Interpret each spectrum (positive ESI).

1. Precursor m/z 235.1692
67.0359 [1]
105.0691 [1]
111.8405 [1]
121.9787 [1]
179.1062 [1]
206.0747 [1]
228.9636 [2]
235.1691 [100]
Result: Ion C15H23O2+, likely [M+H]+ of C15H22O2; structure open. RT 0.4 min. Energy setting: 23.

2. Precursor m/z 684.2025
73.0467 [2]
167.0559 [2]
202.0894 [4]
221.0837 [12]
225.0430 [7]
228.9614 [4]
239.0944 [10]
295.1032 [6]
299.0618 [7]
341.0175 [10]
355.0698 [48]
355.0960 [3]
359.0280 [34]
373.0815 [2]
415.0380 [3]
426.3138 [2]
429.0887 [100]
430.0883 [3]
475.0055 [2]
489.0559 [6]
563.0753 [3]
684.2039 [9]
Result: Likely siloxane background ion. RT 0.4 min. Energy setting: 23.

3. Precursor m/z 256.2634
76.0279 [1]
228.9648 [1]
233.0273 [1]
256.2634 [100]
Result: Tentative composition C16H34NO+. RT 0.5 min. Energy setting: 23.

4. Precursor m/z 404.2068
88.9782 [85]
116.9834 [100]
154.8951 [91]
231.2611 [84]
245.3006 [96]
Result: Tentative composition C22H30NO6+. This ion alone may not settle the call. Much of the strong signal is not assigned to this ion. RT 0.5 min. Energy setting: 23.

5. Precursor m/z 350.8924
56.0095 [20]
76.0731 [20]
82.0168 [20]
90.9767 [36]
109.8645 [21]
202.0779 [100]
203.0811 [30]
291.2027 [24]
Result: Likely inorganic or metal-containing ion. A better scan would help confirm this. RT 0.5 min. Energy setting: 23.

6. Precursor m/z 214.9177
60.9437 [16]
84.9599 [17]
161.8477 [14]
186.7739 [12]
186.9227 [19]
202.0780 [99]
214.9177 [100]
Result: Tentative composition C5HClNaO4S+. A better scan would help confirm this. RT 0.5 min. Energy setting: 23.

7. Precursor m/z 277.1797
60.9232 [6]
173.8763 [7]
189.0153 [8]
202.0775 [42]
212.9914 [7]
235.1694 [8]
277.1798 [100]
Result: Tentative composition C17H25O3+. A better scan would help confirm this. RT 0.5 min. Energy setting: 23.

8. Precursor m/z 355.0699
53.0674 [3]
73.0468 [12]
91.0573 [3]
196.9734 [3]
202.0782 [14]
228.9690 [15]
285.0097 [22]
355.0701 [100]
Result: Likely siloxane background ion. RT 0.5 min. Energy setting: 23.

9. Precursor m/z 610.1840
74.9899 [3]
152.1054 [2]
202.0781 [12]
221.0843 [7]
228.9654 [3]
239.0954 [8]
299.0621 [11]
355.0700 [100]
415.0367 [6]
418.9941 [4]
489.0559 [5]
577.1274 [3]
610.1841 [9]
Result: Likely siloxane background ion. RT 0.5 min. Energy setting: 23.

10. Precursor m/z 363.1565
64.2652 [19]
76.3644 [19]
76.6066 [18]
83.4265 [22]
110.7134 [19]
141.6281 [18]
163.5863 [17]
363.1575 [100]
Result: Tentative composition C21H24NaO4+. This ion alone may not settle the call. Much of the strong signal is not assigned to this ion. RT 0.5 min. Energy setting: 23.

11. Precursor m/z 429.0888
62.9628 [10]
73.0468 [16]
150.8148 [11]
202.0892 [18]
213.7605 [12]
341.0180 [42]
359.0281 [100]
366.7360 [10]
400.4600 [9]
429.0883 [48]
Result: Likely siloxane background ion. RT 0.6 min. Energy setting: 23.

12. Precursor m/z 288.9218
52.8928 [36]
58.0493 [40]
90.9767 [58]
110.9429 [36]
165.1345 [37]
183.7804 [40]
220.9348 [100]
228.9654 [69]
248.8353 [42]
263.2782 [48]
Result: Likely inorganic or metal-containing ion. RT 0.6 min. Energy setting: 23.

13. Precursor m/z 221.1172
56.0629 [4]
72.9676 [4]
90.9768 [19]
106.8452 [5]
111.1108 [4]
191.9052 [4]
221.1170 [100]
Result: Tentative composition C13H17O3+. Possibly formed in the source. RT 0.6 min. Energy setting: 23.

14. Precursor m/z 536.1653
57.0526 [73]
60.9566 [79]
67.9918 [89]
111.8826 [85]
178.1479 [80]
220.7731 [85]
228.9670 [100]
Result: Likely siloxane background ion. A better scan would help confirm this. RT 0.7 min. Energy setting: 23.

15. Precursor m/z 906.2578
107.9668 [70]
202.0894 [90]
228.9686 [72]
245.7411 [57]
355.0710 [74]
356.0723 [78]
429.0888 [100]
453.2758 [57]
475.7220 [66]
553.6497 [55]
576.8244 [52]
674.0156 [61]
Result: Likely siloxane background ion. A better scan would help confirm this. The spectrum may be mixed. RT 0.7 min. Energy setting: 23.

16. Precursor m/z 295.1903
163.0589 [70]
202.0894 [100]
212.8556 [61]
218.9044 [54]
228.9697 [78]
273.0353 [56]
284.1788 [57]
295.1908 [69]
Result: Tentative composition C17H27O4+. This ion alone may not settle the call. Much of the strong signal is not assigned to this ion. RT 0.7 min. Energy setting: 23.

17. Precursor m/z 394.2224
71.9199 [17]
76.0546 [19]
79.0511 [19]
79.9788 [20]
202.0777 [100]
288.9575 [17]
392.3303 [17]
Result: Tentative composition C21H32NO6+. This ion alone may not settle the call. RT 0.8 min. Energy setting: 23.

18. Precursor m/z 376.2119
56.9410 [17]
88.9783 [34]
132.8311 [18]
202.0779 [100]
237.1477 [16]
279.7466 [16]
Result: Tentative composition C21H30NO5+. A better scan would help confirm this. RT 0.8 min. Energy setting: 23.
Peaks: 202.0779 C16H10+•; 237.1477 C14H21O3+

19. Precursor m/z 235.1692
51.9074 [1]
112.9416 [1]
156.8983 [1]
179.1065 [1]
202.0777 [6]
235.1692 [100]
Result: Tentative composition C15H23O2+. A better scan would help confirm this. RT 0.8 min. Energy setting: 23.

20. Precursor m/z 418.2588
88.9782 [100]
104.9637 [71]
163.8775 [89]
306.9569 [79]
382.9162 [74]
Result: Tentative composition C24H36NO5+. This ion alone may not settle the call. Much of the strong signal is not assigned to this ion. RT 0.8 min. Energy setting: 23.

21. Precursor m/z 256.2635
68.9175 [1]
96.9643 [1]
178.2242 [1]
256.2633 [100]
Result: Tentative composition C16H34NO+. RT 0.8 min. Energy setting: 23.

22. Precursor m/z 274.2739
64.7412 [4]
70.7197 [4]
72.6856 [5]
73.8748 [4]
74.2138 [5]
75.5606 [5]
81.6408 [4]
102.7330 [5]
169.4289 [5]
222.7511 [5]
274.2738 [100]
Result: Tentative composition C16H36NO2+. A better scan would help confirm this. RT 0.9 min. Energy setting: 23.

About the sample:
Source: Homo sapiens
MS platform: Thermo Orbitrap Exploris 240
Strain: HFF-hTERT fibroblasts
Treatment: HCMV infection (TB40/E-GFP)
Time: 48 hours post infection
Material: cultured fibroblast cells
Run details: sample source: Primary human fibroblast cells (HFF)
Project: Measuring PC synthesis via Land Cycle in HCMV infected fibroblasts using labeled LPC(17:0).
